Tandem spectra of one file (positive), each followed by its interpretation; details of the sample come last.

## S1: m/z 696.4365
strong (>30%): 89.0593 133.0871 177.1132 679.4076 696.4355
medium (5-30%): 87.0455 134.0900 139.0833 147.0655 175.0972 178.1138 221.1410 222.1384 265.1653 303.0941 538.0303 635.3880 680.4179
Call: [M+NH4]+ of C30H62O16, probably HO-PEG15-OH, OCCOCCOCCOCCOCCOCCOCCOCCOCCOCCOCCOCCOCCOCCOCCO. Likely class: Organooxygen compounds. RT = 140 s.
Annotated peaks: 89.0593: C4H9O2+ (piece *CCOCCO); 133.0871: C6H13O3+ (piece *CCOCCOCCO); 147.0655: C6H11O4+; 175.0972: C8H15O4+; 177.1132: C8H17O4+ (piece *CCOCCOCCOCCO); 265.1653: C12H25O6+ (piece *CCOCCOCCOCCOCCOCCO); 303.0941: C9H19O11+; 635.3880: C28H59O15+ (piece *OCCOCCOCCOCCOCCOCCOCCOCCOCCOCCOCCOCCOCCOCCO); 696.4355: precursor
Candidates for C30H62O16 [M+NH4]+, with the chance of each: 0.72 HO-PEG15-OH, OCCOCCOCCOCCOCCOCCOCCOCCOCCOCCOCCOCCOCCOCCOCCO; 0.28 other

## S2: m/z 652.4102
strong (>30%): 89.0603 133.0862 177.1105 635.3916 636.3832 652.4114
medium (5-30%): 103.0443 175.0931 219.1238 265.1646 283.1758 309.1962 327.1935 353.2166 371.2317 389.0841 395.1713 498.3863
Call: Ion formula C28H62NO15+; adduct and structure open. RT = 133 s

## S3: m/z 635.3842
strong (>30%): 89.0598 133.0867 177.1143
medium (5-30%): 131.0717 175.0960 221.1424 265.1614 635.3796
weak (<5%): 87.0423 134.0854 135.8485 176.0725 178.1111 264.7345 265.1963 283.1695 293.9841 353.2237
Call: [M+H]+ of C28H58O15; best candidate, uncertain: HO-PEG14-OH, OCCOCCOCCOCCOCCOCCOCCOCCOCCOCCOCCOCCOCCOCCO. A better scan would help confirm this. RT = 135 s.
Annotated peaks: 89.0598: C4H9O2+; 133.0867: C6H13O3+; 175.0960: C8H15O4+; 635.3796: precursor
Candidates for C28H58O15 [M+H]+, with the chance of each: 0.63 HO-PEG14-OH, OCCOCCOCCOCCOCCOCCOCCOCCOCCOCCOCCOCCOCCOCCO; 0.37 other

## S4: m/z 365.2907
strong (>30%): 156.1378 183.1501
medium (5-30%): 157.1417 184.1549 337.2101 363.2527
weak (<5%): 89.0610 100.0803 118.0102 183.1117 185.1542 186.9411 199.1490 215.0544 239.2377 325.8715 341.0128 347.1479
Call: Tentative composition C20H37N4O2+. Another ion of the same compound would help confirm this. RT = 89 s.
Annotated peaks: 183.1501: C10H19N2O+

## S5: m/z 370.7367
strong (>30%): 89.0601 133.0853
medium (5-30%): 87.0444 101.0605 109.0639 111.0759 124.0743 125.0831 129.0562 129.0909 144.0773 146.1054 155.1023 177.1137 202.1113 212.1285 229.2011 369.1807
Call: By mass alone: 101.0605 C5H9O2+, 89.0601 C4H9O2+, 87.0444 C4H7O2+. Possible markers: 89.0601 (polyethylene glycol unit). RT = 143 s

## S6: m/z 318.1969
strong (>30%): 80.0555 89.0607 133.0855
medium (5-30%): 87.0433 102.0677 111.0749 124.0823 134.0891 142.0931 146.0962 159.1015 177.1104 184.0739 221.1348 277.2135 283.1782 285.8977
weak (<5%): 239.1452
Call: By mass alone: 146.0962 C10H12N+, 89.0607 C4H9O2+, 87.0433 C4H7O2+. Possible markers: 89.0607 (polyethylene glycol unit). RT = 136 s

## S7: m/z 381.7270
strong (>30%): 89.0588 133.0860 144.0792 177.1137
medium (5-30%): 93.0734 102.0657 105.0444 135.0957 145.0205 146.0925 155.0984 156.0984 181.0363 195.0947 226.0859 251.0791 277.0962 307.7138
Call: By mass alone: 146.0925 C5H12N3O2+, 105.0444 C6H5N2+, 102.0657 C3H8N3O+. RT = 144 s

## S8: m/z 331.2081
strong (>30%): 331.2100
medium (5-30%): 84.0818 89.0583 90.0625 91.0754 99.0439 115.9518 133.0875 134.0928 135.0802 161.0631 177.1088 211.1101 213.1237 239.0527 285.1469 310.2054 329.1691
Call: By mass alone: 91.0754 C4H11O2+, 84.0818 C5H10N+. Possible markers: 84.0818 (lysine or pipecolate immonium). RT = 132 s

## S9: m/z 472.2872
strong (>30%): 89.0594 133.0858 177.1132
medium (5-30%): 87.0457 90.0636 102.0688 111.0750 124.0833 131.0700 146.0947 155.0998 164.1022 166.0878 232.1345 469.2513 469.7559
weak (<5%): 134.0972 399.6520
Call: By mass alone: 166.0878 C9H12NO2+, 89.0594 C4H9O2+. Possible markers: 89.0594 (polyethylene glycol unit). RT = 152 s

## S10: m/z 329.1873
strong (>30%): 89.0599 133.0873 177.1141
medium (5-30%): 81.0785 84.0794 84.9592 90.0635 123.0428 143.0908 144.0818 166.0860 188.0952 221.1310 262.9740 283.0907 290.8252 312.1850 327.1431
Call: By mass alone: 144.0818 C10H10N+, 133.0873 C6H13O3+, 89.0599 C4H9O2+. Possible markers: 133.0873 (polyethylene glycol unit), 89.0599 (polyethylene glycol unit). RT = 136 s

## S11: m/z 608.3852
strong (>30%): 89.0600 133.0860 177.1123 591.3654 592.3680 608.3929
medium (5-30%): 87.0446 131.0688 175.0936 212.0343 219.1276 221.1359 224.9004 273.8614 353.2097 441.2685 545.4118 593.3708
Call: Tentative composition C26H58NO14+. A better scan would help confirm this. RT = 121 s.
Annotated peaks: 87.0446: C4H7O2+; 89.0600: C4H9O2+; 133.0860: C6H13O3+; 177.1123: C8H17O4+; 608.3929: precursor

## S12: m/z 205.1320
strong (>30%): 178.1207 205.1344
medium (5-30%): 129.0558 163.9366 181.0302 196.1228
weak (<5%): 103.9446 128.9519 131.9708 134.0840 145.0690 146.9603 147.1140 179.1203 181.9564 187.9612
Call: Neutral losses: HCN to 178.1207. RT = 114 s

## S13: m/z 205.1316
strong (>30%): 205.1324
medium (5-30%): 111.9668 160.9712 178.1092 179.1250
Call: Tentative composition C10H18N2NaO+. Another ion of the same compound would help confirm this. RT = 145 s

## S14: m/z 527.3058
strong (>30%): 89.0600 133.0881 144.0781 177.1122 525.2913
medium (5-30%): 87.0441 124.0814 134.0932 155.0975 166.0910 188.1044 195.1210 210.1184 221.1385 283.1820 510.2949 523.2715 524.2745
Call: By mass alone: 89.0600 C4H9O2+, 87.0441 C4H7O2+. Possible markers: 89.0600 (polyethylene glycol unit). RT = 154 s

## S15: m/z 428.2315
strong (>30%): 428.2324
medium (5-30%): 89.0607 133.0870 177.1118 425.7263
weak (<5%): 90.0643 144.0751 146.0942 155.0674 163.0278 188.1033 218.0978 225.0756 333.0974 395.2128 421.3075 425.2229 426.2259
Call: By mass alone: 133.0870 C6H13O3+, 89.0607 C4H9O2+. Possible markers: 133.0870 (polyethylene glycol unit), 89.0607 (polyethylene glycol unit). RT = 147 s

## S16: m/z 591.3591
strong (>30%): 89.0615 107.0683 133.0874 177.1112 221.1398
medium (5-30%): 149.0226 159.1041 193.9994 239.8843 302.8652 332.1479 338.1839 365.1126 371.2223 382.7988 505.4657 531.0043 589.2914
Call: Ion formula C26H55O14+; adduct and structure open. A better scan would help confirm this. Much of the strong signal is not assigned to this ion. RT = 117 s

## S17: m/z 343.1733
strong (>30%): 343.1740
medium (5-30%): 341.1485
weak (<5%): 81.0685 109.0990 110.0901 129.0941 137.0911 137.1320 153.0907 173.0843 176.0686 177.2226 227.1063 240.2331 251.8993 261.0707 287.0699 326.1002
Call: Tentative composition C15H28NaO7+. Another ion of the same compound would help confirm this. RT = 156 s

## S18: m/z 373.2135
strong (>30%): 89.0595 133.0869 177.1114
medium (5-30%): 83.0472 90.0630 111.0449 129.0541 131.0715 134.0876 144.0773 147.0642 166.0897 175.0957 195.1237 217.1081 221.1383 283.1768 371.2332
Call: By mass alone: 133.0869 C6H13O3+, 131.0715 C6H11O3+, 111.0449 C6H7O2+, 89.0595 C4H9O2+. Possible markers: 133.0869 (polyethylene glycol unit), 89.0595 (polyethylene glycol unit). RT = 145 s

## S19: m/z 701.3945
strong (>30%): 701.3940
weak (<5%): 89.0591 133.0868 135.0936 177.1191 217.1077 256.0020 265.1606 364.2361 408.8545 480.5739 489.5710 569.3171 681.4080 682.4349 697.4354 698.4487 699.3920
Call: Tentative composition C30H62NaO16+. Another ion of the same compound would help confirm this. RT = 138 s

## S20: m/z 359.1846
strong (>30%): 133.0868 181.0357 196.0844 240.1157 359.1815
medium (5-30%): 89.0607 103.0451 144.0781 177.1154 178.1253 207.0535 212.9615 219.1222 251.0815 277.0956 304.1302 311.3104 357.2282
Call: By mass alone: 133.0868 C6H13O3+, 89.0607 C4H9O2+. Possible markers: 133.0868 (polyethylene glycol unit), 89.0607 (polyethylene glycol unit). RT = 141 s

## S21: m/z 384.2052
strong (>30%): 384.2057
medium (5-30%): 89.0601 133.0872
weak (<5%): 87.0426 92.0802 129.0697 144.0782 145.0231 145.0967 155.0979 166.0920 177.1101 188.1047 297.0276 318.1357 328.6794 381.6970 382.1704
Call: By mass alone: 145.0967 C6H13N2O2+, 133.0872 C6H13O3+, 129.0697 C10H9+, 89.0601 C4H9O2+. Possible markers: 133.0872 (polyethylene glycol unit), 89.0601 (polyethylene glycol unit). RT = 143 s

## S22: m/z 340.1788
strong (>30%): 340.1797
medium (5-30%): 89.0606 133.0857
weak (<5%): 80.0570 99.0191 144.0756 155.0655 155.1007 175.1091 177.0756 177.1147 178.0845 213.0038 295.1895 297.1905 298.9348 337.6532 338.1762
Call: By mass alone: 99.0191 C3H3N2O2+, 89.0606 C4H9O2+. Possible markers: 89.0606 (polyethylene glycol unit). RT = 134 s

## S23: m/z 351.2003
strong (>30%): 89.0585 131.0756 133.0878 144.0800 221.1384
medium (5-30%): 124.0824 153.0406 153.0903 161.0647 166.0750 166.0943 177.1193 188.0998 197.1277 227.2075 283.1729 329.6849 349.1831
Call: Tentative composition C16H31O8+. A better scan would help confirm this. Much of the strong signal is not assigned to this ion. RT = 140 s

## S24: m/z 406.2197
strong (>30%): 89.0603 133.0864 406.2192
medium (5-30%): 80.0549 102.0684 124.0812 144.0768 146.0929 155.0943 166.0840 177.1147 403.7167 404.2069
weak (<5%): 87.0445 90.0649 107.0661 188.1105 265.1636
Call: By mass alone: 144.0768 C5H10N3O2+, 89.0603 C4H9O2+, 87.0445 C4H7O2+. Possible markers: 89.0603 (polyethylene glycol unit). RT = 147 s

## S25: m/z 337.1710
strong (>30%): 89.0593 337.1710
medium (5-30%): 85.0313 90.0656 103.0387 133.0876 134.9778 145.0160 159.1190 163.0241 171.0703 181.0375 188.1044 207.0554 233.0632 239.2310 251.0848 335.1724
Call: By mass alone: 103.0387 C4H7O3+, 89.0593 C4H9O2+. Possible markers: 89.0593 (polyethylene glycol unit). RT = 134 s

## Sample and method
Organism or sample type: Homo sapiens
Instrument: maXis
Method: RP C18 LC-MS/MS positive, maXis qTOF
Material: feces (swab extract)
Extract: 90% ethanol
Study: AMG 500 antibiotics 09222016
Tags: Fecal, American Gut, antibiotic
